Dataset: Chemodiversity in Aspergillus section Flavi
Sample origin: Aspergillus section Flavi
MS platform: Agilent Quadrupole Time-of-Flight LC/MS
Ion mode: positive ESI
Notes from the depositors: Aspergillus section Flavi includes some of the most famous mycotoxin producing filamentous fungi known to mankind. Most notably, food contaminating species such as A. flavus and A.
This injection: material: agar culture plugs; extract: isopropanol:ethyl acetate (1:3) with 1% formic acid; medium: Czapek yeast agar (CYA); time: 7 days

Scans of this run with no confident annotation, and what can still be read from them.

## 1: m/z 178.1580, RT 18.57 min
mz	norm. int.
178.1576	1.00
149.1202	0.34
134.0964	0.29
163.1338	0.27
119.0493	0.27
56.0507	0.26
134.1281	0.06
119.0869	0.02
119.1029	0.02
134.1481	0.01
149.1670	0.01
Composition C12H20N+; not identified further. A better scan would help confirm this.

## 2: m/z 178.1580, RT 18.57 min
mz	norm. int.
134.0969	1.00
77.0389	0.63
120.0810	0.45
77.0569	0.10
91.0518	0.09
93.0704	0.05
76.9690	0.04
C12H20N+; most likely C12H19N as [M+H]+. No structure assigned.
Peaks:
77.0389 = C6H5+
93.0704 = C7H9+ loss of C5H11N
120.0810 = C8H10N+ loss of C4H10
134.0969 = C9H12N+ loss of C3H8

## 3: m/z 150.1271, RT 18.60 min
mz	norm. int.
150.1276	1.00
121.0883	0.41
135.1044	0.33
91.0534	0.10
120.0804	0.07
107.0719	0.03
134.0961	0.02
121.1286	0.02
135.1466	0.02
Best ion formula, uncertain: C10H16N+.
Peaks:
91.0534 = C7H7+ loss of C3H9N
120.0804 = C8H10N+ loss of C2H6
121.0883 = C8H11N+•
134.0961 = C9H12N+ loss of CH4
135.1044 = C9H13N+•
150.1276 = C10H16N+ precursor

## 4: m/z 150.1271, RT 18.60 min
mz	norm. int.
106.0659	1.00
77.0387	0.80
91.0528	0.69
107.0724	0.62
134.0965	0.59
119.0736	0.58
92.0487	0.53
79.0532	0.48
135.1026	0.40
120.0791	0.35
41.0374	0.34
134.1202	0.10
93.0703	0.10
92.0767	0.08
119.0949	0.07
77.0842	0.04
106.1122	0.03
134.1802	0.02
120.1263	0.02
Composition C10H16N+; not identified further.

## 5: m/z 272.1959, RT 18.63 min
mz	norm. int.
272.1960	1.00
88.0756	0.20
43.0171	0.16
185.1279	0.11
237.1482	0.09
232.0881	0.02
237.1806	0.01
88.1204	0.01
Tentative formulas, best first: C13H26N3O3+, score 0.41. Small ions: 88.0756 C4H10NO+, 43.0171 C2H3O+.

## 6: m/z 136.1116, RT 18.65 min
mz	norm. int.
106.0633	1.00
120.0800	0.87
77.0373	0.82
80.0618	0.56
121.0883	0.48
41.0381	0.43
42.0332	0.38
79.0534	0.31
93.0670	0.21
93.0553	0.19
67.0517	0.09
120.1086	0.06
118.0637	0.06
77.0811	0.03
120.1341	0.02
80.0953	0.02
Composition C9H14N+; not identified further. A better scan would help confirm this.
Peaks:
41.0381 = C3H5+ loss of C6H9N
42.0332 = C2H4N+ loss of C7H10
79.0534 = C6H7+ loss of C3H7N
120.0800 = C8H10N+ loss of CH4
121.0883 = C8H11N+•

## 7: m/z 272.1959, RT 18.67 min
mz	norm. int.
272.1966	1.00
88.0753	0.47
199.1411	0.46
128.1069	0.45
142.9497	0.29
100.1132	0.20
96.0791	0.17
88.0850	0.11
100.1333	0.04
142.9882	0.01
Small ions: 128.1069 C7H14NO+, 88.0753 C4H10NO+.

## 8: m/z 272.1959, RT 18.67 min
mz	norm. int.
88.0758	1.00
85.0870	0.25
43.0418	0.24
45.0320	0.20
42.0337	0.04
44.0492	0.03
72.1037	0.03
Tentative formulas, best first: C13H26N3O3+, score 0.47. Small ions: 88.0758 C4H10NO+.
